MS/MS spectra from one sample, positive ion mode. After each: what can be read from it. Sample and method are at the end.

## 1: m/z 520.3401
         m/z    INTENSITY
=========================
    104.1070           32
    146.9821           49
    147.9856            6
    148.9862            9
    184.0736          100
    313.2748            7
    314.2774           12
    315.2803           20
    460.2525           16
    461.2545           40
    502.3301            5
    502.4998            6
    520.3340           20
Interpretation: Tentatively the lipid LPC 18:2 (C26H50NO7P, [M+H]+). Estimated probability 0.57. RT 7.3 min.
Annotated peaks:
- 502.3301 = C26H49NO6P+
- 313.2748 = C19H37O3+
- 184.0736 = C5H15NO4P+
- 104.1070 = C5H14NO+

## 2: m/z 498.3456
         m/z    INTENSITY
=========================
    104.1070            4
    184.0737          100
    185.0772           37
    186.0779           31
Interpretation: Best ion formula, uncertain: C24H51NO7P+. The selected precursor is its M+2 isotope peak. Estimated probability 0.84. RT 7.3 min.

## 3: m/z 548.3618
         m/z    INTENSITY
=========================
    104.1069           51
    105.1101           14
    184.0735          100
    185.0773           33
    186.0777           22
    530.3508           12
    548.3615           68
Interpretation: Tentatively the lipid LPC 20:3 (C28H52NO7P, [M+H]+). The selected precursor is its M+2 isotope peak. Estimated probability 0.61. RT 7.3 min.

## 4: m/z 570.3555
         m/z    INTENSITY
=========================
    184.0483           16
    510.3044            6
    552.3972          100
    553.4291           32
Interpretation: Best ion formula, uncertain: C30H53NO7P+. A better scan would help confirm this. Some main peaks are unassigned, so the spectrum may be mixed. RT 7.3 min.

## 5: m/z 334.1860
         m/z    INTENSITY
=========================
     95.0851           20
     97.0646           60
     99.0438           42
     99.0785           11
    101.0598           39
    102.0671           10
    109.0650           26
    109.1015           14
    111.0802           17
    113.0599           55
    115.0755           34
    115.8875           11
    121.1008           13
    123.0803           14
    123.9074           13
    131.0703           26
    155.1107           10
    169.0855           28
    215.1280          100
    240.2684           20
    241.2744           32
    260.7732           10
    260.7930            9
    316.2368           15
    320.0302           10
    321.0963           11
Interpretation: Ion C15H28NO7+, likely [M+NH4]+ of C15H24O7; structure open. A better scan would help confirm this. Estimated probability 0.75. RT 7.4 min.
Annotated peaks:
- 215.1280 = C11H19O4+
- 169.0855 = C9H13O3+
- 131.0703 = C6H11O3+
- 123.0803 = C8H11O+
- 121.1008 = C9H13+
- 115.0755 = C6H11O2+
- 113.0599 = C6H9O2+
- 111.0802 = C7H11O+
- 109.1015 = C8H13+
- 109.0650 = C7H9O+
- 101.0598 = C5H9O2+
- 99.0438 = C5H7O2+
- 97.0646 = C6H9O+
- 95.0851 = C7H11+

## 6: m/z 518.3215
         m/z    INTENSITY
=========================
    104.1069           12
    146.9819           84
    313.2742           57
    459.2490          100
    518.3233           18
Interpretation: Tentatively the lipid LPC 16:0 (C24H50NO7P, [M+Na]+). Estimated probability 0.64. RT 7.4 min.
Annotated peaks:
- 518.3233 = C24H50NNaO7P+ precursor
- 459.2490 = C21H41NaO7P+
- 313.2742 = C19H37O3+
- 146.9819 = C2H5NaO4P+
- 104.1069 = C5H14NO+

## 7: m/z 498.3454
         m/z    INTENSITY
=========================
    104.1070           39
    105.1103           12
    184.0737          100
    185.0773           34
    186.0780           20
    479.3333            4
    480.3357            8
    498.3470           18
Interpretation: Best ion formula, uncertain: C24H51NO7P+. The selected precursor is its M+2 isotope peak. Estimated probability 0.63. RT 7.5 min.

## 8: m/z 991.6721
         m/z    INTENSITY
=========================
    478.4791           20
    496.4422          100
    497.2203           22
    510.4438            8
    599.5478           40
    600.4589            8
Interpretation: Ion formula C48H101N2O14P2+; adduct and structure open. A better scan would help confirm this. Estimated probability 0.96. RT 7.5 min.
Annotated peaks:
- 600.4589 = C30H67NO8P+

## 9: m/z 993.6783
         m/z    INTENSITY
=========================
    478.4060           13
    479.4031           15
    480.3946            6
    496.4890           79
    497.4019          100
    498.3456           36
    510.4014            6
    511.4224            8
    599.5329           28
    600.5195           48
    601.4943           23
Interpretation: Best ion formula, uncertain: C48H101N2O14P2+. The selected precursor is its M+2 isotope peak. Estimated probability 0.84. RT 7.6 min.

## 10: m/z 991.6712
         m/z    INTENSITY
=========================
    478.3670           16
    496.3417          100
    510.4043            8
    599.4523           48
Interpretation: Ion formula C48H101N2O14P2+; adduct and structure open. A better scan would help confirm this. Estimated probability 0.97. RT 7.7 min.
Annotated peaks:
- 599.4523 = C34H63O8+

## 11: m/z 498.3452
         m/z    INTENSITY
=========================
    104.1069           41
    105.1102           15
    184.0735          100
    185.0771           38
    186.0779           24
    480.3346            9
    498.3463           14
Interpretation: Best ion formula, uncertain: C24H51NO7P+. The selected precursor is its M+2 isotope peak. Estimated probability 0.52. RT 7.7 min.

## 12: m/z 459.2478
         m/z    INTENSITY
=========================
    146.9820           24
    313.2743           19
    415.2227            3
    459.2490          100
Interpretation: Tentatively C=COP(=O)(O)OCC(O)COC(=O)CCCCCCCCCCCCCCC or a related isomer (C21H41O7P, [M+Na]+). Estimated probability 0.51. RT 7.7 min.
Annotated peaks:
- 459.2490 = C21H41NaO7P+ precursor
- 415.2227 = C19H37NaO6P+
- 313.2743 = C19H37O3+
- 146.9820 = C2H5NaO4P+
Candidates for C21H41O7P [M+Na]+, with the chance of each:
- C=COP(=O)(O)OCC(O)COC(=O)CCCCCCCCCCCCCCC: 0.25
- CCCCCCCCCCCCCCCC(=O)OCC(O)COP1(=O)OCCO1 (in silico): 0.10
- other: 0.65

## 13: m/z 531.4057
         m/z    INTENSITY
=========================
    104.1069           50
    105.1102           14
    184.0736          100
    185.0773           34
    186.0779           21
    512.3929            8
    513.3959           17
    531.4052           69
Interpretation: Neutral losses: H2O to 513.3959. Low-mass fragments fit 104.1069 C5H14NO+. Often a marker: 104.1069 (choline); isomers are possible. RT 7.7 min.

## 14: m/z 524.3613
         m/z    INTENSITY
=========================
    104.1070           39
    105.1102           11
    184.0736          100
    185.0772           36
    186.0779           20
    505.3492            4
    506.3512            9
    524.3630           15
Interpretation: Best ion formula, uncertain: C26H53NO7P+. The selected precursor is its M+2 isotope peak. Estimated probability 0.87. RT 7.7 min.

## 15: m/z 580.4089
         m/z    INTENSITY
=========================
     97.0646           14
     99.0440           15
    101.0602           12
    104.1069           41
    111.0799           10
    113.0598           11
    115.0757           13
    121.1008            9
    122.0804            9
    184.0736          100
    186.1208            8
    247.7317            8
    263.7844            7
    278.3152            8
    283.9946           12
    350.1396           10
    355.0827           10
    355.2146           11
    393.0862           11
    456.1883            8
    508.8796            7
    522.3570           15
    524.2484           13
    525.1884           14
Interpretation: Best ion formula, uncertain: C28H59N3O7P+. A better scan would help confirm this. Estimated probability 0.72. RT 7.8 min.
Annotated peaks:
- 522.3570 = C26H53NO7P+
- 184.0736 = C5H15NO4P+
- 122.0804 = C4H12NO3+
- 121.1008 = C9H13+
- 115.0757 = C6H11O2+
- 113.0598 = C6H9O2+
- 111.0799 = C7H11O+
- 104.1069 = C5H14NO+
- 101.0602 = C5H9O2+
- 99.0440 = C5H7O2+
- 97.0646 = C6H9O+

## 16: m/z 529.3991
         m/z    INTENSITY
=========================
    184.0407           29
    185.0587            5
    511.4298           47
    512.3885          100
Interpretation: Best ion formula, uncertain: C32H53N2O4+. A better scan would help confirm this. Some main peaks are unassigned, so the spectrum may be mixed. RT 7.9 min.

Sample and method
MS platform: LTQ Velos ETD
Method: LC-MS/MS lipidomics positive mode
Run type: pooled QC
Dataset: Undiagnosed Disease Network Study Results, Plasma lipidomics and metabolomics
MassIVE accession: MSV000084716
